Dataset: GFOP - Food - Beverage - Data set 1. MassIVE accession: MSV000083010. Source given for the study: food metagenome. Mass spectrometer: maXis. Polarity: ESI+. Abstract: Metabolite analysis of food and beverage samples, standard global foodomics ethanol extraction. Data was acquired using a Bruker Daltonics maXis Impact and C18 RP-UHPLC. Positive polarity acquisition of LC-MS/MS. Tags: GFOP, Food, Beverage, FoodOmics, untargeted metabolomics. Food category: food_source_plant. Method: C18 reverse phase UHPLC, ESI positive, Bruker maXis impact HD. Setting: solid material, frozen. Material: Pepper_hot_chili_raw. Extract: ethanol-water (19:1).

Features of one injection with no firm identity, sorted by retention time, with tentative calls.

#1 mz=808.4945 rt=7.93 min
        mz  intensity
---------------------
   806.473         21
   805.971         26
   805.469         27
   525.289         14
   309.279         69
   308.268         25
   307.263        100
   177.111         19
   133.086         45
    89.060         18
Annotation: Low-mass fragments fit 89.060 C4H9O2+. Possible markers: 89.060 (polyethylene glycol unit).

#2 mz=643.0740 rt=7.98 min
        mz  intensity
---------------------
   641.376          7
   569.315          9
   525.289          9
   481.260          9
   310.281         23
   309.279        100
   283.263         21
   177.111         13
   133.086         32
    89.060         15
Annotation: Low-mass fragments fit 133.086 C6H13O3+, 89.060 C4H9O2+. Possible markers: 133.086 (polyethylene glycol unit).

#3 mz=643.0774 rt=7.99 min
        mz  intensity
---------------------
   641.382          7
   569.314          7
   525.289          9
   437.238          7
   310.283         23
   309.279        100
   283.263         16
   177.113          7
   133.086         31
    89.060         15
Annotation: Low-mass fragments fit 133.086 C6H13O3+, 89.060 C4H9O2+. Possible markers: 133.086 (polyethylene glycol unit), 89.060 (polyethylene glycol unit).

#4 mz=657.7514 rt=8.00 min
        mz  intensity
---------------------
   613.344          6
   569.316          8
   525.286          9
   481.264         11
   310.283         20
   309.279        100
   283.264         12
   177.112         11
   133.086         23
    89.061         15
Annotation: Low-mass fragments fit 133.086 C6H13O3+, 89.061 C4H9O2+. Possible markers: 133.086 (polyethylene glycol unit), 89.061 (polyethylene glycol unit).

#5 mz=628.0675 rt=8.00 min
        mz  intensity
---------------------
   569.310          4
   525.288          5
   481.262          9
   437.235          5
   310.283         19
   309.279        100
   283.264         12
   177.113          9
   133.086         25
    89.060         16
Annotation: Low-mass fragments fit 133.086 C6H13O3+, 89.060 C4H9O2+. Possible markers: 133.086 (polyethylene glycol unit), 89.060 (polyethylene glycol unit).

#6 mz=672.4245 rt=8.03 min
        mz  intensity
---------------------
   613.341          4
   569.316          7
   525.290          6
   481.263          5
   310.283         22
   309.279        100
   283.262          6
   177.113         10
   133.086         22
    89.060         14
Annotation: Probably PC 25:1;O, C33H64NO9P, as [M+Na]+. A better scan would help confirm this.
Assigned peaks: 309.279 C20H37O2+ | 283.262 C18H35O2+

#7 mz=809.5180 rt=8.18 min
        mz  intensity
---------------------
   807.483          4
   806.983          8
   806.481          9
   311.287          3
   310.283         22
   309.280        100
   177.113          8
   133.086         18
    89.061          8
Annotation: Low-mass fragments fit 133.086 C6H13O3+, 89.061 C4H9O2+. Possible markers: 133.086 (polyethylene glycol unit).

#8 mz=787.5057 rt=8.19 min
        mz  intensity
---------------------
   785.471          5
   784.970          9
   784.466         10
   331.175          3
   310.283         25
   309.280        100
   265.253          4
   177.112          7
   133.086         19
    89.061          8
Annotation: Low-mass fragments fit 133.086 C6H13O3+, 89.061 C4H9O2+. Possible markers: 133.086 (polyethylene glycol unit).

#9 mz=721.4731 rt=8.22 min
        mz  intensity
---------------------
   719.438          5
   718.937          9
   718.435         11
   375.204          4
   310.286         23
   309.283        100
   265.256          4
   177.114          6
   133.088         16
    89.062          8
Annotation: Best ion formula, uncertain: C39H71NaO8P+. This ion alone may not settle the call. Some main peaks are unassigned, so the spectrum may be mixed.

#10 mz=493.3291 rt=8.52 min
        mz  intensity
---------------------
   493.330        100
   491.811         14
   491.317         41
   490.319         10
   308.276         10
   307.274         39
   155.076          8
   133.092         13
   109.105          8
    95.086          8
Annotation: Best ion formula, uncertain: C25H50O7P+.

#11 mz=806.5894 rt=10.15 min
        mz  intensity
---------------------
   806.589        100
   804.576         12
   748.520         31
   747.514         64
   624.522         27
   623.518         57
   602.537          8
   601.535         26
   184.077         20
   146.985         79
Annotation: Neutral losses: C3H9N to 747.514.

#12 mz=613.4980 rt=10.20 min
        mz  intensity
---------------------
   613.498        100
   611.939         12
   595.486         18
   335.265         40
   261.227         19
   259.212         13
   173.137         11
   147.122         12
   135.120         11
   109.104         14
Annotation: Neutral losses: H2O to 595.486.

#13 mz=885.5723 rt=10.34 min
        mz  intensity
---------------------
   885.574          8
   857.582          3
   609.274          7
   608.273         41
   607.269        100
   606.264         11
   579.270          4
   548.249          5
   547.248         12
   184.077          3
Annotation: Best ion formula, uncertain: C47H83NO12P+. What was isolated is the M+1 isotope of that ion.

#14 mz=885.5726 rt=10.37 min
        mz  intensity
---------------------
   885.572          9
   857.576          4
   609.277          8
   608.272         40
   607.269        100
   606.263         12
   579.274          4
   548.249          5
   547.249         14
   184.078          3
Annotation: Best ion formula, uncertain: C46H86KO13+. This ion alone may not settle the call.
Assigned peaks: 885.572 precursor | 607.269 C26H48KO13+ | 579.274 C25H48KO12+ | 547.249 C24H44KO11+

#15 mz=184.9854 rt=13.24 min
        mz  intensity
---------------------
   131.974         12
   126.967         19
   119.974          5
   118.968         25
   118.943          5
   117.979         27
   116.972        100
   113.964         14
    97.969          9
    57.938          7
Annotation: Reads as inorganic or metal-containing ion.

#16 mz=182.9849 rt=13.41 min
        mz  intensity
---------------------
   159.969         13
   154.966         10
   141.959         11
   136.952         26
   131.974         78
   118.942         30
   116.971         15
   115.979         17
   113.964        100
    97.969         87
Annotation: Reads as inorganic or metal-containing ion.

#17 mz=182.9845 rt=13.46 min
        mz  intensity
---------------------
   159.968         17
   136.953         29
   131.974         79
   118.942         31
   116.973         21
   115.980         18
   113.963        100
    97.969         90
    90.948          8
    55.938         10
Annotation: Reads as inorganic or metal-containing ion.
